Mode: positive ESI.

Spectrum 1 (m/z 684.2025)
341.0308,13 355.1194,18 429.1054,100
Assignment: Likely siloxane background ion. A better scan would help confirm this. Elutes at 59.7 min.

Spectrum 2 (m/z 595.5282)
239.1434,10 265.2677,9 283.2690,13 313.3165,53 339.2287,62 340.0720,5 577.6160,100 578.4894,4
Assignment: Ion formula C37H71O5+; adduct and structure open. A better scan would help confirm this. Some main peaks are unassigned, so the spectrum may be mixed. Elutes at 59.8 min.

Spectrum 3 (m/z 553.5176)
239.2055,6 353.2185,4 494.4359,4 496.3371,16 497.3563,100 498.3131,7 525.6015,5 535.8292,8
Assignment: Tentative composition C35H69O4+. A better scan would help confirm this. Some main peaks are unassigned, so the spectrum may be mixed. Elutes at 59.8 min.

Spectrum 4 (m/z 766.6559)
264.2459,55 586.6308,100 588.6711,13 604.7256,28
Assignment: Ion C46H88NO7+, likely [M+H-H2O]+ of C46H89NO8; structure open. A better scan would help confirm this. Elutes at 59.8 min.

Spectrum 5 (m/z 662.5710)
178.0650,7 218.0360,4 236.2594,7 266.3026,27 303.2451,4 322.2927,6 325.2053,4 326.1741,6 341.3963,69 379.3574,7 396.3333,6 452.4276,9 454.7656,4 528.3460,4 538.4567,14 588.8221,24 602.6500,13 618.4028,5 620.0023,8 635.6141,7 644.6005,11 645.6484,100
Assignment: Tentative composition C41H76NO5+. A better scan would help confirm this. Elutes at 60.1 min.

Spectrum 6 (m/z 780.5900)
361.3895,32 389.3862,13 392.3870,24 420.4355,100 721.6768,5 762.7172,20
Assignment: Tentative composition C45H83NO7P+. A better scan would help confirm this. Elutes at 60.2 min.

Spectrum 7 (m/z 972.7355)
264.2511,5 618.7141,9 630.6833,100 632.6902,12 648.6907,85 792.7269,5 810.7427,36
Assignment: Ion formula C54H102NO13+; adduct and structure open. A better scan would help confirm this. Elutes at 60.3 min.

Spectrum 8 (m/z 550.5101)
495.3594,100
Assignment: Tentative composition C35H66NO3+. What was isolated is the M+2 isotope of that ion. Elutes at 60.6 min.

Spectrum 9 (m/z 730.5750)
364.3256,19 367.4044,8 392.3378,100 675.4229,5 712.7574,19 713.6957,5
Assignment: Tentative composition C41H81NO7P+. Elutes at 60.7 min.

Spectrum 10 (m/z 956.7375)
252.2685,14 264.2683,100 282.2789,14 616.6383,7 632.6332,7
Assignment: Peaks explained: 282.2789 C18H36NO+, 264.2683 C18H34N+. Tentatively the lipid Hex2Cer 42:1;O2 (C54H103NO13, [M+H-H2O]+). Elutes at 61.0 min.

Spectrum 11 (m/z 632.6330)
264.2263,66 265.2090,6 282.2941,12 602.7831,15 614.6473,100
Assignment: Ion formula C42H82NO2+; adduct and structure open. A better scan would help confirm this. Some main peaks are unassigned, so the spectrum may be mixed. Elutes at 61.1 min.

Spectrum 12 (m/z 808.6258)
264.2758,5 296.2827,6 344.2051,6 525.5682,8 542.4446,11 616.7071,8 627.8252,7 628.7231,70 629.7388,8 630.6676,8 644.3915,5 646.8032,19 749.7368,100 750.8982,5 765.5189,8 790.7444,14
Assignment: Ion formula C47H87NO7P+; adduct and structure open. A better scan would help confirm this. Some main peaks are unassigned, so the spectrum may be mixed. Elutes at 61.2 min.

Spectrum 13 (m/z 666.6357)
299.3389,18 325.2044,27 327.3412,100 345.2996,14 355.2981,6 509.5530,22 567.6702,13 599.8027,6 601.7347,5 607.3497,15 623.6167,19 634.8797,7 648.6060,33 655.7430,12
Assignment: Ion formula C42H84NO4+; adduct and structure open. A better scan would help confirm this. Elutes at 61.4 min.

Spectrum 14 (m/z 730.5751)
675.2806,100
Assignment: Ion formula C41H81NO7P+; adduct and structure open. A better scan would help confirm this. Some main peaks are unassigned, so the spectrum may be mixed. Elutes at 61.8 min.

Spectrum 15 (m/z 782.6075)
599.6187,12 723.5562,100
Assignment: Tentative composition C45H85NO7P+. Likely class: Glycerophospholipids. A better scan would help confirm this. Elutes at 61.8 min.

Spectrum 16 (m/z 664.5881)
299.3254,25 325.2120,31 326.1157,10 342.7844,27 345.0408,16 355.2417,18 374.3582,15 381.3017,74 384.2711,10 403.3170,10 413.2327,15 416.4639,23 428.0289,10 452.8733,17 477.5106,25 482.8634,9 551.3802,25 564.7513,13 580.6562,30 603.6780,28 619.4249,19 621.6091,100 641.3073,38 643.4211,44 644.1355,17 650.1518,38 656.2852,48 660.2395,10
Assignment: Tentative composition C41H78NO5+. Elutes at 61.9 min.

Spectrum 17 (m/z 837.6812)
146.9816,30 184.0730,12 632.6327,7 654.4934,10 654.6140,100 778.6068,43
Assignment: Precursor loses C3H9N to 778.6068. Probably SM 42:1;O2, C47H95N2O6P, as [M+Na]+. Elutes at 61.9 min.

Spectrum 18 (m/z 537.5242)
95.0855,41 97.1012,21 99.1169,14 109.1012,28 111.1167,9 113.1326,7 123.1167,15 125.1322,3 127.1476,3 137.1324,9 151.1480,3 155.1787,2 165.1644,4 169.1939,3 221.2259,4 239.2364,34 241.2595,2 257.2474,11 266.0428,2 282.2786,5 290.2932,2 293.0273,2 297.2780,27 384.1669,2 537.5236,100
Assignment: Tentative formulas, best first: C35H69O3+ (score 0.82, explains 91%). If right, neutral C35H68O3, [M+H]+. Assuming C35H69O3+: fragments: 297.2780 C19H37O2+, 239.2364 C16H31O+, 109.1012 C8H13+, 95.0855 C7H11+. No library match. Elutes at 62.0 min.

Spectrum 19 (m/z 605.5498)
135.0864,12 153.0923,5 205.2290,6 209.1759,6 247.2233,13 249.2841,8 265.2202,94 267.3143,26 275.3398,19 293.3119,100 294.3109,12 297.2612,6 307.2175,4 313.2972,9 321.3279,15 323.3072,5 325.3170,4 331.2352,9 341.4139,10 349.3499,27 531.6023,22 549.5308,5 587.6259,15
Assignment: Ion formula C39H73O4+; adduct and structure open. A better scan would help confirm this. Elutes at 62.1 min.

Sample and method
Species: Homo sapiens
Acquired on: LTQ Orbitrap Velos
Study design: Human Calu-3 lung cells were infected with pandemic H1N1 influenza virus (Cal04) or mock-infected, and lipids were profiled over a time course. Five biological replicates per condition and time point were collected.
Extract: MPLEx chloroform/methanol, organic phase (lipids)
Material: cultured lung cells, lipid extract
Treatment: pandemic H1N1 influenza virus (Cal04)
Method: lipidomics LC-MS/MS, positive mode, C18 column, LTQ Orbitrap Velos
Strain: Calu-3
Time: 24 h
Study: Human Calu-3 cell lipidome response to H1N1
Tags: omics, lipidomics, H7N9
MassIVE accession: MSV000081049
